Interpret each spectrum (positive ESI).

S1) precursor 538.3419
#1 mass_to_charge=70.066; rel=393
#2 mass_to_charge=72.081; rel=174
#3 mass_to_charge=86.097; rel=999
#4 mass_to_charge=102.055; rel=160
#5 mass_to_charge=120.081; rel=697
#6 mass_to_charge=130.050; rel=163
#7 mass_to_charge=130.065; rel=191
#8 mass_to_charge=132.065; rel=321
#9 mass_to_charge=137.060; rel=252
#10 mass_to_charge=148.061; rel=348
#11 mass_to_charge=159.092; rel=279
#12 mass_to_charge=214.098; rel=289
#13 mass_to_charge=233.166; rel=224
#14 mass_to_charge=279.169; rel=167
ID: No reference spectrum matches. Formula: undetermined. By mass alone: 159.092 C10H11N2+, 132.065 C5H10NO3+, 130.065 C9H8N+, 130.050 C5H8NO3+, 102.055 C4H8NO2+, 86.097 C5H12N+, 72.081 C4H10N+, 70.066 C4H8N+. Commonly read as 159.092 (tryptophan immonium), 130.065 (indole methylene), 86.097 (leucine or isoleucine immonium), though other structures fit. Elutes at 3.5 min.

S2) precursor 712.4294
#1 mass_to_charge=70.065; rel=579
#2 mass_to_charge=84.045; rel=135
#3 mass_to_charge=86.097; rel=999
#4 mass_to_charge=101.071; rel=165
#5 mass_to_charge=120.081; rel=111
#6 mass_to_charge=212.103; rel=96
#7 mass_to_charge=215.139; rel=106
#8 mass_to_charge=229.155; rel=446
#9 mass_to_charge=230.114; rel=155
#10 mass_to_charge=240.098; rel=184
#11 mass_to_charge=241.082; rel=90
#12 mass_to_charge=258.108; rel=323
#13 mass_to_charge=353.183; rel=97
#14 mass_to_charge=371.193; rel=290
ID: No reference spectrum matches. Formula: undetermined. By mass alone: 101.071 C4H9N2O+, 86.097 C5H12N+, 84.045 C4H6NO+, 70.065 C4H8N+. Commonly read as 86.097 (leucine or isoleucine immonium), 70.065 (proline immonium), though other structures fit. Elutes at 2.9 min.

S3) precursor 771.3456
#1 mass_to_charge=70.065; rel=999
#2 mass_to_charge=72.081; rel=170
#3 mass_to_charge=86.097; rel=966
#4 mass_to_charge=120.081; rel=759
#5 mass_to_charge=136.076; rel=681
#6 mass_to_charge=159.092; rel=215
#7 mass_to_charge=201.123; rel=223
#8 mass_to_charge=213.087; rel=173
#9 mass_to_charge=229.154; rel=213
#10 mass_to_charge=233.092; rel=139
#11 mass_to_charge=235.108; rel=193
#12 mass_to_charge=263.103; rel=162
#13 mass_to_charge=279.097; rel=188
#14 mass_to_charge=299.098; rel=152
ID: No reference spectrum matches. Formula: undetermined. By mass alone: 159.092 C10H11N2+, 86.097 C5H12N+, 72.081 C4H10N+, 70.065 C4H8N+. Commonly read as 159.092 (tryptophan immonium), 86.097 (leucine or isoleucine immonium), 70.065 (proline immonium), though other structures fit. Elutes at 3.0 min.

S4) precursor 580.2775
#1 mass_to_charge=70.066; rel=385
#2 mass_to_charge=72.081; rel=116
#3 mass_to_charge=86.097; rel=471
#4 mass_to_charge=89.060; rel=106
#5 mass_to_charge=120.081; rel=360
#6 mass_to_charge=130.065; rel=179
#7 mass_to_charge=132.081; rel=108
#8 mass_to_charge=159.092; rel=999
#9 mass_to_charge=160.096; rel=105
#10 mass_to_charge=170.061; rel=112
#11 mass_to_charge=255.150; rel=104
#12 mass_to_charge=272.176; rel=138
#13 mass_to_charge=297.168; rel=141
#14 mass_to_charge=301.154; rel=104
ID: Likely formula C30H37N5O7 ([M+H]+, ion C30H38N5O7+). Likely class: Polypeptides. (p = 0.77). Elutes at 3.2 min.
Peak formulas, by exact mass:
- m/z 301.154 C17H21N2O3+
- m/z 297.168 C11H25N2O7+
- m/z 272.176 C16H22N3O+
- m/z 255.150 C16H19N2O+
- m/z 170.061 C11H8NO+
- m/z 159.092 C10H11N2+
- m/z 132.081 C9H10N+
- m/z 130.065 C9H8N+
- m/z 86.097 C5H12N+
- m/z 72.081 C4H10N+
- m/z 70.066 C4H8N+

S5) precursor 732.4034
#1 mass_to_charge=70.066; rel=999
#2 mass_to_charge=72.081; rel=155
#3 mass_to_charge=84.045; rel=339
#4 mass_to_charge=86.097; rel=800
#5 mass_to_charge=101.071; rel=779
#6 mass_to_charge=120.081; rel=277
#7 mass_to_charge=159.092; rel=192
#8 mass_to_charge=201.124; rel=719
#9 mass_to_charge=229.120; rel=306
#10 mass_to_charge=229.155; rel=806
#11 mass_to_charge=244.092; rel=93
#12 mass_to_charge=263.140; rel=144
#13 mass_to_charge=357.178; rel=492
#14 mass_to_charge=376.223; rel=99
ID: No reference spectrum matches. Formula: undetermined. By mass alone: 159.092 C10H11N2+, 101.071 C4H9N2O+, 86.097 C5H12N+, 84.045 C4H6NO+, 72.081 C4H10N+, 70.066 C4H8N+. Commonly read as 159.092 (tryptophan immonium), 86.097 (leucine or isoleucine immonium), 84.045 (glutamate or glutamine fragment), though other structures fit. Elutes at 3.2 min.

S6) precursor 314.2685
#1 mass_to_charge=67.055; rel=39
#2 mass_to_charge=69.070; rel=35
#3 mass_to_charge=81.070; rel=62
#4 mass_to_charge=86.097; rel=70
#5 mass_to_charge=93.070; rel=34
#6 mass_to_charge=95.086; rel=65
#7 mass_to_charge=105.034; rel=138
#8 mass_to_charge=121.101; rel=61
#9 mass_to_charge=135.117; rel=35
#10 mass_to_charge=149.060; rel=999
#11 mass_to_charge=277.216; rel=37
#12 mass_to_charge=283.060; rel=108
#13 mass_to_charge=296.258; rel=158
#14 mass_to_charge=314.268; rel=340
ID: Ion formula C18H36NO3+; adduct and structure open. Elutes at 3.6 min.

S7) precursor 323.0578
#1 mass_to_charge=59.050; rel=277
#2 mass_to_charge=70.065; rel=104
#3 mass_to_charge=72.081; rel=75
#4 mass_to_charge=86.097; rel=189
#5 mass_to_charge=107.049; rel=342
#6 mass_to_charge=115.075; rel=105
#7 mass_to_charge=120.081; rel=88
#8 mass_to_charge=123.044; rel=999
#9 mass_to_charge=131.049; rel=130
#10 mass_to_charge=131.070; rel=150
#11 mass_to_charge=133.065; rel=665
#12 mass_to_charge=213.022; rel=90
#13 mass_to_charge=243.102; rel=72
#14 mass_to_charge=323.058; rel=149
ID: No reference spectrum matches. Formula: undetermined. By mass alone: 86.097 C5H12N+, 72.081 C4H10N+, 70.065 C4H8N+, 59.050 C3H7O+. Commonly read as 86.097 (leucine or isoleucine immonium), though other structures fit. Elutes at 3.0 min.

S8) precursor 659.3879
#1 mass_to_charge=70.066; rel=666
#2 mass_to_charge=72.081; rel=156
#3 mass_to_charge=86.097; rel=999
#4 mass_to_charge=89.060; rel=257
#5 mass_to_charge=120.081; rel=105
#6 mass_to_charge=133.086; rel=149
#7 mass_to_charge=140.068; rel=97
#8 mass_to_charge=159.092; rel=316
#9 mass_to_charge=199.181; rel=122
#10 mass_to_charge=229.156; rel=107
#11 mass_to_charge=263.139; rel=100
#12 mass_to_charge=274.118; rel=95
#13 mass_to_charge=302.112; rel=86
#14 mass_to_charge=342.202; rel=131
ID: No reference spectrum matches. Formula: undetermined. By mass alone: 159.092 C10H11N2+, 89.060 C4H9O2+, 86.097 C5H12N+, 72.081 C4H10N+, 70.066 C4H8N+. Commonly read as 159.092 (tryptophan immonium), 89.060 (polyethylene glycol unit), 86.097 (leucine or isoleucine immonium), though other structures fit. Elutes at 3.4 min.

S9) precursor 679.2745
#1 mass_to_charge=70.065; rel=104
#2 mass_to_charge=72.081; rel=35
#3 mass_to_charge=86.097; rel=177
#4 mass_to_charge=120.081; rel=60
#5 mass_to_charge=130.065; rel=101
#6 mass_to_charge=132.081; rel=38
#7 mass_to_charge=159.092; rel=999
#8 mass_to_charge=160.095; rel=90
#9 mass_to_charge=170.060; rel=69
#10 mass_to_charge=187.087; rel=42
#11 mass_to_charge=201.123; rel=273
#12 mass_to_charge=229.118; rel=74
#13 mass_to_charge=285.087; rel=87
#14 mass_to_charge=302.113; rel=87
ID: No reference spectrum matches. Candidate ion formulas, none certain: C25H47N2O19+ (score 0.10, explains 95%). By mass alone: 159.092 C10H11N2+, 130.065 C9H8N+, 86.097 C5H12N+, 70.065 C4H8N+. Commonly read as 159.092 (tryptophan immonium), 86.097 (leucine or isoleucine immonium), though other structures fit. Elutes at 3.0 min.

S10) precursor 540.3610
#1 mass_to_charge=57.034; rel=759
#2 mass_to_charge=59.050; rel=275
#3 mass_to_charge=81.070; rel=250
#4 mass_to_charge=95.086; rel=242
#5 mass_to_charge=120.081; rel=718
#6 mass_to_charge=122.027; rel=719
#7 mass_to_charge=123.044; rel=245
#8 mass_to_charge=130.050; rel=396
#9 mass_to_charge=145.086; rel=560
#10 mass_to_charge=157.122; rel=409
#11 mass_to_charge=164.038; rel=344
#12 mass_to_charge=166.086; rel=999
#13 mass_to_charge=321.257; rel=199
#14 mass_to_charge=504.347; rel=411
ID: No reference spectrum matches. Formula: undetermined. By mass alone: 130.050 C5H8NO3+, 95.086 C7H11+, 81.070 C6H9+, 59.050 C3H7O+, 57.034 C3H5O+. Elutes at 5.1 min.

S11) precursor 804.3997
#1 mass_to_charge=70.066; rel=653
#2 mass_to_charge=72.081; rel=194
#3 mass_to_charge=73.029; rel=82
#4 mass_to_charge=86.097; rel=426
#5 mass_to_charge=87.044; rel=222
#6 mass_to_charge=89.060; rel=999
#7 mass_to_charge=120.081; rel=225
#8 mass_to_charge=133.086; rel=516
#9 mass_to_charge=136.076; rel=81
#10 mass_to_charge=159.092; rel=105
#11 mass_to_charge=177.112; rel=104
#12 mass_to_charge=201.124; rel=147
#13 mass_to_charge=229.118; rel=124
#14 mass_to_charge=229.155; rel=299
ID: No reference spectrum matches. Formula: undetermined. By mass alone: 89.060 C4H9O2+, 87.044 C4H7O2+, 86.097 C5H12N+, 73.029 C3H5O2+, 72.081 C4H10N+, 70.066 C4H8N+. Commonly read as 89.060 (polyethylene glycol unit), 86.097 (leucine or isoleucine immonium), 70.066 (proline immonium), though other structures fit. Elutes at 3.2 min.

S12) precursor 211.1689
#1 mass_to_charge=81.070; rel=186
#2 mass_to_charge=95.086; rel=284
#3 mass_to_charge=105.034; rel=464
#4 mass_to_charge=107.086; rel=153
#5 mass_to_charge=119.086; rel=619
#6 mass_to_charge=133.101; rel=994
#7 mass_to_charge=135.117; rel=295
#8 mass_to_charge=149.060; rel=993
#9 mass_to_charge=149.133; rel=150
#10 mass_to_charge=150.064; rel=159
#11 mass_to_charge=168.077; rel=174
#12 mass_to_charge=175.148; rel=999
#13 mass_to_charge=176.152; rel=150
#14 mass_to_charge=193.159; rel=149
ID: Likely formula C13H22O2 ([M+H]+, ion C13H23O2+). (p = 0.90). Elutes at 3.4 min.
Peak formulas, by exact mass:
- m/z 193.159 C13H21O+ loss of H2O
- m/z 175.148 C13H19+ loss of 2 H2O
- m/z 149.133 C11H17+ loss of C2H6O2
- m/z 135.117 C10H15+ loss of C3H8O2
- m/z 133.101 C10H13+ loss of C3H10O2
- m/z 107.086 C8H11+ loss of C5H12O2
- m/z 95.086 C7H11+ loss of C6H12O2
- m/z 81.070 C6H9+ loss of C7H14O2

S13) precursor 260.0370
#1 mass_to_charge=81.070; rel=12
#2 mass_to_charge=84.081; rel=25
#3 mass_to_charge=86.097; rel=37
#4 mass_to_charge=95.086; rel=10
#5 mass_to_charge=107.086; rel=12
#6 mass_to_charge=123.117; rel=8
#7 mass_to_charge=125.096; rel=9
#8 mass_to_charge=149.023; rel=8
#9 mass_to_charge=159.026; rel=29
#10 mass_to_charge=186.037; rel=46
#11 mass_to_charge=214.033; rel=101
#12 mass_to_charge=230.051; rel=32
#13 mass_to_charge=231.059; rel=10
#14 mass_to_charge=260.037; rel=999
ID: Best ion formula, uncertain: C13H10NO3S+. (p = 0.56). Elutes at 3.4 min.
Peak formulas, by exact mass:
- m/z 260.037 C13H10NO3S+ precursor
- m/z 214.033 C12H8NOS+ loss of CH2O2
- m/z 186.037 C11H8NS+ loss of C2H2O3
- m/z 159.026 C10H7S+ loss of C3H3NO3
- m/z 149.023 C8H5O3+ loss of C5H5NS

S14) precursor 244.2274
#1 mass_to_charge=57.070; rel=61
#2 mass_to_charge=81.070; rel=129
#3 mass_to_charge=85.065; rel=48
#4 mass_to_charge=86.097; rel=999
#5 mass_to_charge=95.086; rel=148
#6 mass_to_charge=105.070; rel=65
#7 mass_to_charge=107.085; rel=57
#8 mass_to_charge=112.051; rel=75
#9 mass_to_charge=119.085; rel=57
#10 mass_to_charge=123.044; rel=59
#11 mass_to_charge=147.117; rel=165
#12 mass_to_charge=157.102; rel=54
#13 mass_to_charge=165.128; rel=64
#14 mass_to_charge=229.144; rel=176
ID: Best ion formula, uncertain: C14H30NO2+. (p = 0.85). Elutes at 4.4 min.
Peak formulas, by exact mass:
- m/z 119.085 C9H11+ loss of C5H19NO2
- m/z 107.085 C8H11+ loss of C6H19NO2
- m/z 105.070 C8H9+ loss of C6H21NO2
- m/z 95.086 C7H11+ loss of C7H19NO2
- m/z 86.097 C5H12N+ loss of C9H18O2
- m/z 85.065 C5H9O+ loss of C9H21NO
- m/z 81.070 C6H9+ loss of C8H21NO2
- m/z 57.070 C4H9+ loss of C10H21NO2

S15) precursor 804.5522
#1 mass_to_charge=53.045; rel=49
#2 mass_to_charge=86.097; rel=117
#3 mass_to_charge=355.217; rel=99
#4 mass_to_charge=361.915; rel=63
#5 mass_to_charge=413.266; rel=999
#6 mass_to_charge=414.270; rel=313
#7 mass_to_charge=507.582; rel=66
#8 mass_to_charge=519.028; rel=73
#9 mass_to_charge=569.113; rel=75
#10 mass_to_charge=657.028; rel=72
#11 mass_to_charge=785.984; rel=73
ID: Tentatively the lipid PC 38:6;O (C46H80NO9P, [M+H-H2O]+). (p = 0.66). Elutes at 4.5 min.
Peak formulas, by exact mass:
- m/z 86.097 C5H12N+

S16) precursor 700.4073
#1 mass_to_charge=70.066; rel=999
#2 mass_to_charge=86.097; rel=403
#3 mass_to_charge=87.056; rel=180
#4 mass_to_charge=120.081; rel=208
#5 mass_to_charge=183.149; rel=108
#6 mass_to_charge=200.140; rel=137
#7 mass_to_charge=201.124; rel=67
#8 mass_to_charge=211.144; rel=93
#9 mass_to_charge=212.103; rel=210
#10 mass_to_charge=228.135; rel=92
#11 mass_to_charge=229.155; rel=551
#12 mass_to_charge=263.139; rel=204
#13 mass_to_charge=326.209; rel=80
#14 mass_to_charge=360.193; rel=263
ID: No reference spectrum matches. Formula: undetermined. By mass alone: 87.056 C3H7N2O+, 86.097 C5H12N+, 70.066 C4H8N+. Commonly read as 86.097 (leucine or isoleucine immonium), 70.066 (proline immonium), though other structures fit. Elutes at 3.1 min.

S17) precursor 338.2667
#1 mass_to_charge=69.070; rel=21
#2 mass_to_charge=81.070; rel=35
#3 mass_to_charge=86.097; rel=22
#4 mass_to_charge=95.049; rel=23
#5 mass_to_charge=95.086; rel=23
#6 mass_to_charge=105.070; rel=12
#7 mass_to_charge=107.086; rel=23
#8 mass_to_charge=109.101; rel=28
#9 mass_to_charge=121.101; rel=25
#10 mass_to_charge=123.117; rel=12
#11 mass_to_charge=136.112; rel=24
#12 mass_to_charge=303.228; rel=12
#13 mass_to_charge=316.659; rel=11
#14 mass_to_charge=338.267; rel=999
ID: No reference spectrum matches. Formula: undetermined. By mass alone: 136.112 C9H14N+, 123.117 C9H15+, 121.101 C9H13+, 109.101 C8H13+, 107.086 C8H11+, 105.070 C8H9+, 95.086 C7H11+, 86.097 C5H12N+, 81.070 C6H9+, 69.070 C5H9+. Commonly read as 86.097 (leucine or isoleucine immonium), though other structures fit. Elutes at 4.0 min.

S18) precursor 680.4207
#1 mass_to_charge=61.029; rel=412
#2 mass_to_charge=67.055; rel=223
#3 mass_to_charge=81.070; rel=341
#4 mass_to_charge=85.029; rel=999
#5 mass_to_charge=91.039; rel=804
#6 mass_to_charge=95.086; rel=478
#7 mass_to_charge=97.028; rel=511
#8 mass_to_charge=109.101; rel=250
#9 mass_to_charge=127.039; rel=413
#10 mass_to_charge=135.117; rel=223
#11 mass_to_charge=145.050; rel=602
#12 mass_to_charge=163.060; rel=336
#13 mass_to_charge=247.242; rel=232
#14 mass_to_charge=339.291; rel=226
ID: Best ion formula, uncertain: C33H62NO13+. Elutes at 5.2 min.
Peak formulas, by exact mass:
- m/z 339.291 C21H39O3+
- m/z 247.242 C18H31+
- m/z 163.060 C6H11O5+
- m/z 145.050 C6H9O4+
- m/z 135.117 C10H15+
- m/z 127.039 C6H7O3+
- m/z 109.101 C8H13+
- m/z 97.028 C5H5O2+
- m/z 95.086 C7H11+
- m/z 91.039 C3H7O3+
- m/z 85.029 C4H5O2+
- m/z 81.070 C6H9+
- m/z 67.055 C5H7+
- m/z 61.029 C2H5O2+

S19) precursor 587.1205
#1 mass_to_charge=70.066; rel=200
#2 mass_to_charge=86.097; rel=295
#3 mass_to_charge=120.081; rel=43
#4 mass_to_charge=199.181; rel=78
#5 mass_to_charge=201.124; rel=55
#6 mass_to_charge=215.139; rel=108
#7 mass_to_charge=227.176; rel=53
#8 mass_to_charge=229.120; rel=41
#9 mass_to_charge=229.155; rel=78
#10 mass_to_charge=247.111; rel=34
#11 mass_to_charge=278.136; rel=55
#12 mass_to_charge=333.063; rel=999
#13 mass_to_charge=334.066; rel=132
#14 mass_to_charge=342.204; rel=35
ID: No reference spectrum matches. Candidate ion formulas, none certain: C18H28N4O16P+ (score 0.08, explains 95%). By mass alone: 86.097 C5H12N+, 70.066 C4H8N+. Commonly read as 86.097 (leucine or isoleucine immonium), 70.066 (proline immonium), though other structures fit. Elutes at 3.1 min.

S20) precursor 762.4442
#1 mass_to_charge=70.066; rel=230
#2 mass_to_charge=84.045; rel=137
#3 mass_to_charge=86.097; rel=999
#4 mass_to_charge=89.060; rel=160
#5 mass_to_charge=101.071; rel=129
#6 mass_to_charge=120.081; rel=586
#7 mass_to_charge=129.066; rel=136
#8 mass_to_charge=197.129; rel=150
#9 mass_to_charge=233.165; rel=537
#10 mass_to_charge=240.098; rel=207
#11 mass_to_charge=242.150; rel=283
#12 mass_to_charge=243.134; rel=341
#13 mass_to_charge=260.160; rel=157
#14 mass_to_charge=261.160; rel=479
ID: Likely formula C37H59N7O10 ([M+H]+, ion C37H60N7O10+). A better scan would help confirm this. (p = 0.74). Elutes at 3.1 min.
Peak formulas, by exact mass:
- m/z 261.160 C15H21N2O2+
- m/z 260.160 C11H22N3O4+
- m/z 243.134 C11H19N2O4+
- m/z 242.150 C11H20N3O3+
- m/z 240.098 C10H14N3O4+
- m/z 233.165 C14H21N2O+
- m/z 197.129 C10H17N2O2+
- m/z 129.066 C5H9N2O2+
- m/z 101.071 C4H9N2O+
- m/z 86.097 C5H12N+
- m/z 84.045 C4H6NO+
- m/z 70.066 C4H8N+

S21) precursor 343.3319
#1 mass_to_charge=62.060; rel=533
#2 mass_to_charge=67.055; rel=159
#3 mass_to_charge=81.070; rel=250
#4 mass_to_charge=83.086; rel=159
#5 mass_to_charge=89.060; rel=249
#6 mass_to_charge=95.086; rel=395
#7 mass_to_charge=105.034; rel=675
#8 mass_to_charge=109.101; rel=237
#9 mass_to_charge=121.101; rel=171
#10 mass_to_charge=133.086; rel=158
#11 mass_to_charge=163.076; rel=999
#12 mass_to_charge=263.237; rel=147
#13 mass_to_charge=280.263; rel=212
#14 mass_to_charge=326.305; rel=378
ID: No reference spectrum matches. Formula: undetermined. Mass differences fit NH3 to 326.305. By mass alone: 121.101 C9H13+, 109.101 C8H13+, 95.086 C7H11+, 89.060 C4H9O2+, 83.086 C6H11+, 81.070 C6H9+, 67.055 C5H7+, 62.060 C2H8NO+. Commonly read as 89.060 (polyethylene glycol unit), though other structures fit. Elutes at 5.1 min.

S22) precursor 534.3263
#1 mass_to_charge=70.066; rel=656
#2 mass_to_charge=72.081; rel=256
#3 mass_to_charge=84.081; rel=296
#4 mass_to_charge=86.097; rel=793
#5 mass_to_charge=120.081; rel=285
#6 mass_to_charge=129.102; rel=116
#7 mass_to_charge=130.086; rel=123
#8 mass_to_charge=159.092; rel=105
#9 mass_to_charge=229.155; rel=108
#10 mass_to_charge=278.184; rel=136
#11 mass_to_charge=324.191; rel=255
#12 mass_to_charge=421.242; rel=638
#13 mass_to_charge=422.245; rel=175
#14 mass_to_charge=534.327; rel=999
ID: Likely formula C25H45N5O6 ([M+Na]+, ion C25H45N5NaO6+). This ion alone may not settle the call. (p = 0.88). Elutes at 3.1 min.
Peak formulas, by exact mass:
- m/z 534.327 C25H45N5NaO6+ precursor
- m/z 229.155 C11H21N2O3+
- m/z 159.092 C10H11N2+
- m/z 130.086 C6H12NO2+
- m/z 129.102 C6H13N2O+
- m/z 86.097 C5H12N+
- m/z 84.081 C5H10N+
- m/z 72.081 C4H10N+
- m/z 70.066 C4H8N+

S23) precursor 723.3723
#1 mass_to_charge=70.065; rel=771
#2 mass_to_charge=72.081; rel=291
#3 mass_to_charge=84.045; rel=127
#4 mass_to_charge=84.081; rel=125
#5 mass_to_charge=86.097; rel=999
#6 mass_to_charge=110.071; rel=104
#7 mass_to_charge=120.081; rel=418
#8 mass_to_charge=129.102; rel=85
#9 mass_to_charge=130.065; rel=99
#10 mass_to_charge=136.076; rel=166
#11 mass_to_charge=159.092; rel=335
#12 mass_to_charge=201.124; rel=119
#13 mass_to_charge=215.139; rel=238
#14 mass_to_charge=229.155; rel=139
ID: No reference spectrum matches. Formula: undetermined. By mass alone: 159.092 C10H11N2+, 130.065 C9H8N+, 86.097 C5H12N+, 84.081 C5H10N+, 84.045 C4H6NO+, 72.081 C4H10N+, 70.065 C4H8N+. Commonly read as 159.092 (tryptophan immonium), 86.097 (leucine or isoleucine immonium), 70.065 (proline immonium), though other structures fit. Elutes at 3.0 min.

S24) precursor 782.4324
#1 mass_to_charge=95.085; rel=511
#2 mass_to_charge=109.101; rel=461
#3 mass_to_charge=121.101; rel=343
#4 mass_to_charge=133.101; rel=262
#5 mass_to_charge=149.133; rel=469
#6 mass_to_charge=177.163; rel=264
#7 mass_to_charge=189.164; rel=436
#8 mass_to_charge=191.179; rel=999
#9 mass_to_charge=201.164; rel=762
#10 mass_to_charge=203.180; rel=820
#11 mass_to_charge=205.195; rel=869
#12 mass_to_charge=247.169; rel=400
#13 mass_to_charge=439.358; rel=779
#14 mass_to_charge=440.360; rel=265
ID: Likely formula C40H60O14 ([M+NH4]+, ion C40H64NO14+). Likely class: Prenol lipids. (p = 0.88). Elutes at 5.0 min.
Structure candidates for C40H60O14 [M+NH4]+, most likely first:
- 0.14 Spinacoside D, CC1(C)CCC2(C(=O)O)CCC3(C)C(=CCC4C5(C)CCC(OC6OC(C(=O)O)C(O)C(OC(OCC(=O)O)C(=O)O)C6O)C(C)(C)C5CCC43C)C2C1
- 0.07 CC1(C)CCC2(C(=O)OC3OC(C(=O)O)C(O)C(O)C3O)CCC3(C)C(=CCC4C5(C)CCC(OC(OCC(=O)O)C(=O)O)C(C)(C)C5CCC43C)C2C1 (in silico)
- 0.79 none of these
Peak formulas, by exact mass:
- m/z 439.358 C30H47O2+
- m/z 247.169 C16H23O2+
- m/z 205.195 C15H25+
- m/z 203.180 C15H23+
- m/z 201.164 C15H21+
- m/z 191.179 C14H23+
- m/z 189.164 C14H21+
- m/z 177.163 C13H21+
- m/z 149.133 C11H17+
- m/z 133.101 C10H13+
- m/z 121.101 C9H13+
- m/z 109.101 C8H13+
- m/z 95.085 C7H11+

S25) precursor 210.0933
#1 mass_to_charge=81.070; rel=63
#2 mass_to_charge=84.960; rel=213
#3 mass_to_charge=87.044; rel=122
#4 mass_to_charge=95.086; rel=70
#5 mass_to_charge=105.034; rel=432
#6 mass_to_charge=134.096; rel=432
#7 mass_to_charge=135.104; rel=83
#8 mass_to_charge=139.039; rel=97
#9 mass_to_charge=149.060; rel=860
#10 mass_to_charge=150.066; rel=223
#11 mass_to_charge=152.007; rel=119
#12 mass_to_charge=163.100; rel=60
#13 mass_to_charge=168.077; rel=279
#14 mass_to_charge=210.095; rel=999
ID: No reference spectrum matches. Formula: undetermined. By mass alone: 134.096 C9H12N+, 95.086 C7H11+, 81.070 C6H9+. Elutes at 3.8 min.

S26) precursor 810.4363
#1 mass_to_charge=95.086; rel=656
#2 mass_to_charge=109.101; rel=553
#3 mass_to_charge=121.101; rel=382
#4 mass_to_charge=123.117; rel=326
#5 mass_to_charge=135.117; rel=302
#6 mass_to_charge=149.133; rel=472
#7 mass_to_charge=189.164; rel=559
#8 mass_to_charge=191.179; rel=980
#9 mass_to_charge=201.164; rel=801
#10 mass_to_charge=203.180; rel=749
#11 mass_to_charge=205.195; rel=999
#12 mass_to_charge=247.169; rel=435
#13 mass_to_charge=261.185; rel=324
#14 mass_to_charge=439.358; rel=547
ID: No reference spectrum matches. Formula: undetermined. By mass alone: 149.133 C11H17+, 135.117 C10H15+, 123.117 C9H15+, 121.101 C9H13+, 109.101 C8H13+, 95.086 C7H11+. Elutes at 5.0 min.

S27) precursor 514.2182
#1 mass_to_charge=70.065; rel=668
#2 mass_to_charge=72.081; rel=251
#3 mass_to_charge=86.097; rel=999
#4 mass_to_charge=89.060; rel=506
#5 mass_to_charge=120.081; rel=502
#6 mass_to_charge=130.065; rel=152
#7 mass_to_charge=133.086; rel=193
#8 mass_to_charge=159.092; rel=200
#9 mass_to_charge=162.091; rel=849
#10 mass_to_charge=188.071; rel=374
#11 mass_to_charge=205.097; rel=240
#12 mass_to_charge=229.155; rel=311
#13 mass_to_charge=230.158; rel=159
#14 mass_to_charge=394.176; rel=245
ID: Best ion formula, uncertain: C26H32N3O8+. (p = 0.61). Elutes at 3.1 min.
Peak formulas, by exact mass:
- m/z 394.176 C22H24N3O4+ loss of C4H8O4
- m/z 229.155 C11H21N2O3+
- m/z 205.097 C11H13N2O2+
- m/z 188.071 C11H10NO2+
- m/z 162.091 C10H12NO+
- m/z 159.092 C10H11N2+
- m/z 133.086 C6H13O3+
- m/z 130.065 C9H8N+
- m/z 89.060 C4H9O2+
- m/z 86.097 C5H12N+
- m/z 72.081 C4H10N+
- m/z 70.065 C4H8N+

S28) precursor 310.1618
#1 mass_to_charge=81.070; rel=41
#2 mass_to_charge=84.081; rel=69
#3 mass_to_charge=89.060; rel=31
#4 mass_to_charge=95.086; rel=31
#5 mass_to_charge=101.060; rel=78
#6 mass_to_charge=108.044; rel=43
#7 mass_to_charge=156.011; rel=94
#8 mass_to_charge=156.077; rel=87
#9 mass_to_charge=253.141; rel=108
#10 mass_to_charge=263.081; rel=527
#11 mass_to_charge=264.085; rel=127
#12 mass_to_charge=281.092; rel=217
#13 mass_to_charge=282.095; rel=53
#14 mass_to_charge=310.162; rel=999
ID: Ion formula C14H25NNaO5+; adduct and structure open. This ion alone may not settle the call. Elutes at 3.3 min.

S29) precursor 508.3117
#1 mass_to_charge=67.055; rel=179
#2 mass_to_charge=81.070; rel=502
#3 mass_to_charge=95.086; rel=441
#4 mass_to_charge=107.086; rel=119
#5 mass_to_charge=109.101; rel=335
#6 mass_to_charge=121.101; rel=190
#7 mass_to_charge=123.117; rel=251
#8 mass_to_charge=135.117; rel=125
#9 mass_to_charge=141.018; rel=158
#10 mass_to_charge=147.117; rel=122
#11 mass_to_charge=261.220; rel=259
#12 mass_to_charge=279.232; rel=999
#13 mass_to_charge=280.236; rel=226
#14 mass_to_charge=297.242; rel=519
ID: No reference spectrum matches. Candidate ion formulas, none certain: C24H46NO10+ (score 0.58, explains 95%). Under C24H46NO10+: fragments: 297.242 C18H33O3+, 279.232 C18H31O2+, 261.220 C18H29O+, 147.117 C11H15+, 141.018 C6H5O4+, 135.117 C10H15+, 123.117 C9H15+, 121.101 C9H13+, 109.101 C8H13+, 107.086 C8H11+, 95.086 C7H11+, 81.070 C6H9+, 67.055 C5H7+. Elutes at 4.0 min.

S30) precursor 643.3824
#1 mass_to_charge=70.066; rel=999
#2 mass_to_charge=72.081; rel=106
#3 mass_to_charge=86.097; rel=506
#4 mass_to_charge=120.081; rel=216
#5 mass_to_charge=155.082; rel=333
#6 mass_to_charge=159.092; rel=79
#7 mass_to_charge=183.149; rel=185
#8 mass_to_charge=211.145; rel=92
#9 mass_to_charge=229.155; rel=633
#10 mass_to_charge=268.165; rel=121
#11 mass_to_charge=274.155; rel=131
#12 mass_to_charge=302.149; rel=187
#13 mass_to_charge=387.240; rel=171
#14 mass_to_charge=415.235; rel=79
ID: Likely formula C33H50N6O7 ([M+H]+, ion C33H51N6O7+). Likely class: Polypeptides. (p = 0.75). Elutes at 3.2 min.
Structure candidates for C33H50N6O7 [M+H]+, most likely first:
- 0.18 CCC(C)C(NC(=O)C1CCCN1C(=O)C(Cc1ccccc1)NC(=O)C1CCCN1C(=O)CN)C(=O)NC(CC(C)C)C(=O)O
- 0.12 CCC(C)C(NC(=O)C(NC(=O)C1CCCN1C(=O)C(Cc1ccccc1)NC(=O)C1CCCN1C(=O)CN)C(C)CC)C(=O)O
- 0.70 none of these
Peak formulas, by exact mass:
- m/z 415.235 C22H31N4O4+
- m/z 302.149 C16H20N3O3+
- m/z 274.155 C15H20N3O2+
- m/z 268.165 C13H22N3O3+
- m/z 229.155 C11H21N2O3+
- m/z 211.145 C11H19N2O2+
- m/z 183.149 C10H19N2O+
- m/z 159.092 C10H11N2+
- m/z 155.082 C7H11N2O2+
- m/z 86.097 C5H12N+
- m/z 72.081 C4H10N+
- m/z 70.066 C4H8N+

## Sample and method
Source: Mus musculus
Instrument: Q Exactive
Strain: C57BL/6N
Material: feces
Method: C18 UHPLC, Q Exactive, positive mode
Data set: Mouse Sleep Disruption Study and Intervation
